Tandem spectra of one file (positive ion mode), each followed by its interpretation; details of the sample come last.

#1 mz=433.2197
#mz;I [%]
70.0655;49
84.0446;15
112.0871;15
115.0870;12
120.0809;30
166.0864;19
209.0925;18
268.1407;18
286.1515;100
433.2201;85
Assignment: C20H29N6O5+; most likely C20H28N6O5 as [M+H]+. No structure assigned. It comes off at 164 s.
Ranked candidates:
  N=C(N)NCCCC(NC(=O)C1CCC(=O)N1)C(=O)NC(Cc1ccccc1)C(=O)O as [M+H]+ (in silico), p=16%
  Glu-Arg-Phe, NC(N)=NCCCC(NC(=O)C(N)CCC(=O)O)C(=O)NC(Cc1ccccc1)C(=O)O as [M+H-H2O]+, p=5%
  not listed, p=79%
Assigned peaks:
  70.0655 C4H8N+
  84.0446 C4H6NO+
  112.0871 C5H10N3+
  115.0870 C5H11N2O+
  120.0809 C8H10N+
  166.0864 C9H12NO2+
  209.0925 C10H13N2O3+
  268.1407 C11H18N5O3+ loss of C9H11NO2
  286.1515 C11H20N5O4+ loss of C9H9NO
  433.2201 precursor

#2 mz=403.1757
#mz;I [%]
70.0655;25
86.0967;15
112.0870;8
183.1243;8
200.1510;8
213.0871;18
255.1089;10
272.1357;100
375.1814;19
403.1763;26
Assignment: Best ion formula, uncertain: C15H27N6O5S+. It comes off at 166 s.
Ranked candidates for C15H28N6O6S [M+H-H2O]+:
  Arg-Asp-Met, CSCCC(NC(=O)C(CC(=O)O)NC(=O)C(N)CCCN=C(N)N)C(=O)O, p=47%
  not listed, p=53%
Assigned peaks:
  70.0655 C4H8N+
  86.0967 C5H12N+
  112.0870 C5H10N3+
  183.1243 C8H15N4O+
  200.1510 C8H18N5O+
  213.0871 C9H13N2O4+ loss of C6H14N4OS
  255.1089 C10H15N4O4+ loss of C5H12N2OS
  272.1357 C10H18N5O4+ loss of C5H9NOS
  375.1814 C14H27N6O4S+ loss of CO
  403.1763 precursor

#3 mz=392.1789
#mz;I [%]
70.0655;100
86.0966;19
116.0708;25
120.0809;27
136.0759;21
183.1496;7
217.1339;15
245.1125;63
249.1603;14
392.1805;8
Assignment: By mass alone: 136.0759 C8H10NO+, 120.0809 C8H10N+, 116.0708 C5H10NO2+, 86.0966 C5H12N+, 70.0655 C4H8N+. It comes off at 166 s.

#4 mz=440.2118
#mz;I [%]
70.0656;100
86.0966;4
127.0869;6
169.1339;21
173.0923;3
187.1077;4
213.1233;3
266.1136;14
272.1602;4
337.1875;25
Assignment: By mass alone: 169.1339 C9H17N2O+, 127.0869 C6H11N2O+, 70.0656 C4H8N+. It comes off at 166 s.

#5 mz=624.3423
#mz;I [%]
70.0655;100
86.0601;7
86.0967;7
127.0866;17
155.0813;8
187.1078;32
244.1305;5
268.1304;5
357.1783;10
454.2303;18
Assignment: By mass alone: 127.0866 C6H11N2O+, 86.0967 C5H12N+, 86.0601 C4H8NO+, 70.0655 C4H8N+. It comes off at 167 s.

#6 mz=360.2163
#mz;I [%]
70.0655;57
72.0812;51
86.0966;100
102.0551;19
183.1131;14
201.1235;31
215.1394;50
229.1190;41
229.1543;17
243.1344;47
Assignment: Best ion formula, uncertain: C21H30NO4+. This spectrum alone may not be enough to confirm it. It comes off at 168 s.
Assigned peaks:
  70.0655 C4H8N+
  72.0812 C4H10N+
  86.0966 C5H12N+
  102.0551 C4H8NO2+

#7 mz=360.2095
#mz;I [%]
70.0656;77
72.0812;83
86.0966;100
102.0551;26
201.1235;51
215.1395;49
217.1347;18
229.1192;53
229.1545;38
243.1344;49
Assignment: By mass alone: 102.0551 C4H8NO2+, 86.0966 C5H12N+, 72.0812 C4H10N+, 70.0656 C4H8N+. It comes off at 170 s.

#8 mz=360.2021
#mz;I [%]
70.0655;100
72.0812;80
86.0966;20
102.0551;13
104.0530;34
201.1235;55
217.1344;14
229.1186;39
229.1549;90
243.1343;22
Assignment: Best ion formula, uncertain: C17H30NO7+. This spectrum alone may not be enough to confirm it. Some main peaks are unassigned, so the spectrum may be mixed. It comes off at 174 s.

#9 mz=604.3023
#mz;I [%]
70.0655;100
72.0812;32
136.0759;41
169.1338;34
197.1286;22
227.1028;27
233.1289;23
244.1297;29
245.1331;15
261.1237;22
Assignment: By mass alone: 169.1338 C9H17N2O+, 136.0759 C8H10NO+, 72.0812 C4H10N+, 70.0655 C4H8N+. Tentative formulas, best first: C34H42N3O7+, score 0.21. It comes off at 176 s.

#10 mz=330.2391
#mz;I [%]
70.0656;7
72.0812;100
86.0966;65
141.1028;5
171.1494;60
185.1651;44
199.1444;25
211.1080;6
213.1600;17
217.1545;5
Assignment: [M+H]+ of C16H31N3O4; a weak lead is Val-Val-Ile, CCC(C)C(NC(=O)C(NC(=O)C(N)C(C)C)C(C)C)C(=O)O or something close to it. It comes off at 177 s.
Ranked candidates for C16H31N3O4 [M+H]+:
  Val-Val-Ile, CCC(C)C(NC(=O)C(NC(=O)C(N)C(C)C)C(C)C)C(=O)O, p=21%
  Val-Ile-Val, CCC(C)C(NC(=O)C(N)C(C)C)C(=O)NC(C(=O)O)C(C)C, p=13%
  not listed, p=66%
Assigned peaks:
  70.0656 C4H8N+
  72.0812 C4H10N+
  86.0966 C5H12N+
  141.1028 C7H13N2O+ loss of C9H19NO3
  171.1494 C9H19N2O+ loss of C7H13NO3
  185.1651 C10H21N2O+ loss of C6H11NO3
  199.1444 C10H19N2O2+ loss of C6H13NO2
  213.1600 C11H21N2O2+ loss of C5H11NO2
  217.1545 C10H21N2O3+ loss of C6H11NO

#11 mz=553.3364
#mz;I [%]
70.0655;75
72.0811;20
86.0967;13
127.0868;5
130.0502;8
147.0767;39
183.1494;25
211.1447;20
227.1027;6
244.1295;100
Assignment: [M+H]+ of C26H44N6O7; a weak lead is CC(C)CC(N)C(=O)N1CCCC1C(=O)NC(C(=O)N1CCCC1C(=O)NC(CCC(N)=O)C(=O)O)C(C)C or something close to it. It comes off at 178 s.
Ranked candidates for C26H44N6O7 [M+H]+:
  CC(C)CC(N)C(=O)N1CCCC1C(=O)NC(C(=O)N1CCCC1C(=O)NC(CCC(N)=O)C(=O)O)C(C)C, p=54%
  not listed, p=46%
Assigned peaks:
  70.0655 C4H8N+
  72.0811 C4H10N+
  86.0967 C5H12N+
  127.0868 C6H11N2O+
  130.0502 C5H8NO3+
  147.0767 C5H11N2O3+
  183.1494 C10H19N2O+
  211.1447 C11H19N2O2+
  227.1027 C10H15N2O4+
  244.1295 C10H18N3O4+

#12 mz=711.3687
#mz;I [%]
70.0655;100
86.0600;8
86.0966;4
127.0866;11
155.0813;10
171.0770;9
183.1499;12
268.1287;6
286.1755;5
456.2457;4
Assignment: C31H51N8O11+; most likely C31H50N8O11 as [M+H]+. No structure assigned. Class: Polypeptides. It comes off at 180 s.
Assigned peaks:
  70.0655 C4H8N+
  86.0600 C4H8NO+
  86.0966 C5H12N+
  127.0866 C6H11N2O+
  155.0813 C7H11N2O2+
  171.0770 C7H11N2O3+
  183.1499 C10H19N2O+
  268.1287 C12H18N3O4+

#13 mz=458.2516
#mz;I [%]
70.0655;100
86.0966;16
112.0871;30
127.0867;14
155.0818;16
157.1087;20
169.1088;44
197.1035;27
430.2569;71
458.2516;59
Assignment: Best ion formula, uncertain: C22H32N7O4+. Class: Carboxylic acids and derivatives. It comes off at 180 s.
Ranked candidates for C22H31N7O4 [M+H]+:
  N=C(N)NCCCC1NC(=O)CNC(=O)C2CCCN2C(=O)C(Cc2ccccc2)NC1=O (in silico), p=8%
  N=C(N)NCCCC1NC(=O)C(Cc2ccccc2)NC(=O)C2CCCN2C(=O)CNC1=O (in silico), p=4%
  not listed, p=88%
Assigned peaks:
  70.0655 C4H8N+
  86.0966 C5H12N+
  112.0871 C5H10N3+
  127.0867 C6H11N2O+
  155.0818 C7H11N2O2+
  157.1087 C6H13N4O+
  169.1088 C7H13N4O+
  197.1035 C8H13N4O2+
  430.2569 C21H32N7O3+ loss of CO
  458.2516 precursor

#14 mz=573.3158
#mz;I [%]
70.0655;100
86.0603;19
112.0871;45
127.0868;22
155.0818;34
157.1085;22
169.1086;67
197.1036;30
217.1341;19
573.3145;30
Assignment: [M+H]+ of C27H40N8O6; a weak lead is NC(N)=NCCCC(N)C(=O)NCC(=O)N1CCCC1C(=O)NC(Cc1ccccc1)C(=O)N1CCCC1C(=O)O or something close to it. It comes off at 181 s.
Ranked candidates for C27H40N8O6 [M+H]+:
  NC(N)=NCCCC(N)C(=O)NCC(=O)N1CCCC1C(=O)NC(Cc1ccccc1)C(=O)N1CCCC1C(=O)O, p=42%
  not listed, p=58%
Assigned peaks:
  70.0655 C4H8N+
  86.0603 C4H8NO+
  112.0871 C5H10N3+
  127.0868 C6H11N2O+
  155.0818 C7H11N2O2+
  157.1085 C6H13N4O+
  169.1086 C7H13N4O+
  197.1036 C8H13N4O2+
  217.1341 C13H17N2O+
  573.3145 precursor

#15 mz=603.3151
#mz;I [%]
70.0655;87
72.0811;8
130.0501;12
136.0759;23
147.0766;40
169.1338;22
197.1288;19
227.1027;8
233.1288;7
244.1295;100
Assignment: [M+H]+ of C29H42N6O8; probably CC(C)C(N)C(=O)N1CCCC1C(=O)NC(Cc1ccc(O)cc1)C(=O)N1CCCC1C(=O)NC(CCC(N)=O)C(=O)O or a near isomer. Class: Polypeptides. It comes off at 182 s.
Ranked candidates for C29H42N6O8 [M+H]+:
  CC(C)C(N)C(=O)N1CCCC1C(=O)NC(Cc1ccc(O)cc1)C(=O)N1CCCC1C(=O)NC(CCC(N)=O)C(=O)O, p=79%
  not listed, p=21%
Assigned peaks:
  70.0655 C4H8N+
  72.0811 C4H10N+
  130.0501 C5H8NO3+
  136.0759 C8H10NO+
  147.0766 C5H11N2O3+
  169.1338 C9H17N2O+
  197.1288 C10H17N2O2+
  227.1027 C10H15N2O4+
  233.1288 C13H17N2O2+
  244.1295 C10H18N3O4+

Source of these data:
Source: Bacteroides thetaiotaomicron
Mass spectrometer: Q Exactive
Preparation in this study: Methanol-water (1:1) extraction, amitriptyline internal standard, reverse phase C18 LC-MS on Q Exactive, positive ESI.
Run details: material: culture supernatant; medium: diluted BHI; setting: anaerobic; treatment: IQ; time: 6 h; extract: methanol-water (1:1); strain: VPI-5482; dose: 50 uL; method: C18 reverse phase, positive ESI, Q Exactive
Study: Bacteroides thetaiotaomicron
